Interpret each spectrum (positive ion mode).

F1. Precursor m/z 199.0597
{"masses": [74.097, 95.049, 123.044, 136.905, 140.047, 155.070, 156.094, 171.117, 181.050, 188.921], "heights": [11.5, 26.4, 11.0, 27.1, 100.0, 16.8, 8.4, 6.5, 7.6, 10.1], "annotation": ["", "C6H7O+ (C3H4O4 lost)", "C7H7O2+ (C2H4O3 lost)", "", "C7H8O3+•", "C8H11O3+ (CO2 lost)", "", "", "C9H9O4+ (H2O lost)", ""]}
Best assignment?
Tentatively Syringic acid, COc1cc(C(=O)O)cc(OC)c1O or a related isomer (C9H10O5, [M+H]+). Likely class: Benzene and substituted derivatives. A better scan would help confirm this. Retention 1.6 min.
Chance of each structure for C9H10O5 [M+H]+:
- Syringic acid, COc1cc(C(=O)O)cc(OC)c1O (0.31)
- 3-Hydroxy-4,5-dimethoxybenzoic acid, COc1cc(C(=O)O)cc(O)c1OC (0.17)
- none of these (0.52)

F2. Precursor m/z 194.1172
{"masses": [58.066, 107.049, 119.086, 132.904, 135.044, 135.080, 138.066, 170.914, 188.925, 194.118], "heights": [19.4, 4.5, 6.8, 8.5, 57.1, 4.3, 4.1, 8.1, 40.6, 100.0], "annotation": ["C3H8N+ (C8H8O2 lost)", "C7H7O+ (C4H9NO lost)", "C9H11+ (C2H5NO2 lost)", "", "C8H7O2+ (C3H9N lost)", "C9H11O+ (C2H5NO lost)", "", "", "", "C11H16NO2+ precursor"]}
What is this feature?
Tentatively (4-carboxyphenyl)methyl-trimethylazanium, C[N+](C)(C)Cc1ccc(C(=O)O)cc1 or a related isomer (C11H16NO2, [M]+). Retention 1.6 min.
Chance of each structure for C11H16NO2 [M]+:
- (4-carboxyphenyl)methyl-trimethylazanium, C[N+](C)(C)Cc1ccc(C(=O)O)cc1 (0.49)
- (3-carboxyphenyl)methyl-trimethylazanium, C[N+](C)(C)Cc1cccc(C(=O)O)c1 (0.03)
- none of these (0.48)

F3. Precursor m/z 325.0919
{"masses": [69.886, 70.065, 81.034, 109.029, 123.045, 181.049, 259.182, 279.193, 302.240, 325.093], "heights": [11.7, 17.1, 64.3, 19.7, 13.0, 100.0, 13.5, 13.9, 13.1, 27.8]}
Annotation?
Fragments with one fitting formula: 123.045 C7H7O2+, 109.029 C6H5O2+, 81.034 C5H5O+, 70.065 C4H8N+. Commonly read as 70.065 (proline immonium), though other structures fit. Formula: undetermined. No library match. Retention 1.6 min.

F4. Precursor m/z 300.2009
{"masses": [70.065, 89.060, 95.049, 133.086, 223.042, 251.126, 252.129, 281.136, 282.140, 283.175], "heights": [4.6, 100.0, 5.1, 42.7, 4.7, 28.4, 5.3, 25.1, 7.5, 24.6], "annotation": ["", "C4H9O2+", "C6H7O+", "C6H13O3+ (C6H17NO4 lost)", "", "", "", "", "", "C12H27O7+ (NH3 lost)"]}
Annotation?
Likely Hexaethylene glycol, OCCOCCOCCOCCOCCOCCO (C12H26O7, [M+NH4]+). Likely class: Organooxygen compounds. Retention 1.6 min.
Chance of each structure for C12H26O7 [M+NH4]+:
- Hexaethylene glycol, OCCOCCOCCOCCOCCOCCO (0.80)
- none of these (0.20)

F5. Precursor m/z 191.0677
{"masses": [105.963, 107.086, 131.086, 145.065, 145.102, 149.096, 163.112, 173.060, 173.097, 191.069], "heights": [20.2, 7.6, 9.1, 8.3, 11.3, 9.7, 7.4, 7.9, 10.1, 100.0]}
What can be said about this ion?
Ion formula probably C9H12NaO3+. Retention 1.6 min.

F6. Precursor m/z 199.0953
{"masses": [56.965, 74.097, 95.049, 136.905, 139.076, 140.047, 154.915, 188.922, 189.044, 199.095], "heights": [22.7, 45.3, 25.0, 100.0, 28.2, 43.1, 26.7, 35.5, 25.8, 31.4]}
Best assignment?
Ion formula probably C10H15O4+. A better scan would help confirm this. Much of the strong signal is not assigned to this ion. Retention 1.8 min.

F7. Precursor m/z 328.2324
{"masses": [87.044, 89.060, 104.107, 133.086, 134.090, 177.113, 195.123, 239.150, 283.175, 284.181], "heights": [3.1, 100.0, 2.6, 87.5, 2.5, 24.3, 3.1, 4.3, 82.9, 4.6], "annotation": ["", "C4H9O2+", "", "C6H13O3+ (C8H21NO4 lost)", "", "C8H17O4+ (C6H17NO3 lost)", "", "C10H23O6+ (C4H11NO lost)", "C12H27O7+ (C2H7N lost)", ""]}
What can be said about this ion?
[M+NH4]+ of C14H30O7; best candidate, uncertain: CCOCCOCCOCCOCCOCCOCCO. Likely class: Organooxygen compounds. Retention 1.6 min.
Chance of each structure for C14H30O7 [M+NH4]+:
- CCOCCOCCOCCOCCOCCOCCO (0.63)
- none of these (0.37)

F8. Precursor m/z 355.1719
{"masses": [63.015, 132.956, 144.893, 181.050, 250.081, 355.174], "heights": [5.4, 5.7, 6.4, 26.1, 10.2, 100.0], "annotation": ["", "", "", "C9H9O4+ (C7H19NaO3 lost)", "", "C16H28NaO7+ precursor"]}
Annotation?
Ion formula probably C16H28NaO7+. Retention 1.5 min.

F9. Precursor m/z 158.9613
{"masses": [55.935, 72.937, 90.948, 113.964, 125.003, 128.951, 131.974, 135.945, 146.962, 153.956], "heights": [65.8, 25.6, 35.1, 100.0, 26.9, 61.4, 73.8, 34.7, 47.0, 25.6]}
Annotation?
Likely inorganic or metal-containing ion. Retention 1.8 min.

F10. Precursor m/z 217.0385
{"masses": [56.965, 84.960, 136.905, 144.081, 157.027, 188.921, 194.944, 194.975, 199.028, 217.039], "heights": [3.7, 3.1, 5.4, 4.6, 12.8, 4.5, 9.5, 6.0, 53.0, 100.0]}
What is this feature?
Losses from the precursor: H2O to 199.028. Candidate ion formulas, none certain: C5H15O5P2+ (31% of fragment height). Top candidate: [M+H]+ of C5H14O5P2. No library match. Retention 1.9 min.

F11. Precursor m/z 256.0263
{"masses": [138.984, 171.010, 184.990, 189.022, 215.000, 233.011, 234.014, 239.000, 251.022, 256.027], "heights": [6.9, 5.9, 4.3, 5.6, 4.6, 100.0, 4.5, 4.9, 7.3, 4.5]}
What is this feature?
Reads as iron adduct ion (FeC9H14NO4+). Retention 1.8 min.

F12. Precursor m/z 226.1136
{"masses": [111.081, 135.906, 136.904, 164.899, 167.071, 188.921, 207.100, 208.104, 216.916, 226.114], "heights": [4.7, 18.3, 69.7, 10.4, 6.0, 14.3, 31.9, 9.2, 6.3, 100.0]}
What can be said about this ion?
Formula: undetermined. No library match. Retention 1.5 min.

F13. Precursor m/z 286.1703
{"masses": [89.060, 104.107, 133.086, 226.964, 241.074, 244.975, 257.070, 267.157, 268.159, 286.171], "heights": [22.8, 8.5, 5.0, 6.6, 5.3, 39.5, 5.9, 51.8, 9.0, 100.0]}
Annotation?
Formula: undetermined. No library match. Retention 1.6 min.

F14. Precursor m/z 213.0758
{"masses": [95.049, 107.049, 123.044, 135.044, 140.047, 153.091, 155.070, 163.039, 167.070, 213.078], "heights": [11.0, 64.1, 10.3, 20.9, 100.0, 16.8, 98.8, 91.9, 21.0, 15.2], "annotation": ["C6H7O+ (C4H6O4 lost)", "C7H7O+ (C3H6O4 lost)", "C7H7O2+ (C3H6O3 lost)", "C8H7O2+ methylenedioxybenzyl or methoxybenzoyl", "C7H8O3+•", "", "C8H11O3+ (C2H2O2 lost)", "C9H7O3+ (CH6O2 lost)", "C9H11O3+ (CH2O2 lost)", ""]}
Best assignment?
Likely Danielone, COc1cc(C(=O)CO)cc(OC)c1O (C10H12O5, [M+H]+). Likely class: Organooxygen compounds. Retention 1.8 min.
Chance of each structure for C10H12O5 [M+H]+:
- Danielone, COc1cc(C(=O)CO)cc(OC)c1O (0.75)
- none of these (0.25)

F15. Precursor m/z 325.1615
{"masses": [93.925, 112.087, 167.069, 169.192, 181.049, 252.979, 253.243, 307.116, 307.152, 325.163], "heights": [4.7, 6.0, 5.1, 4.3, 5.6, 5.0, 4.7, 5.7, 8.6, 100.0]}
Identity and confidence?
Ion formula probably C15H26NaO6+. A better scan would help confirm this. Retention 1.5 min.

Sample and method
Instrument: Q Exactive
Run type: blank
Method: C18 RP-UHPLC Q Exactive positive
Project: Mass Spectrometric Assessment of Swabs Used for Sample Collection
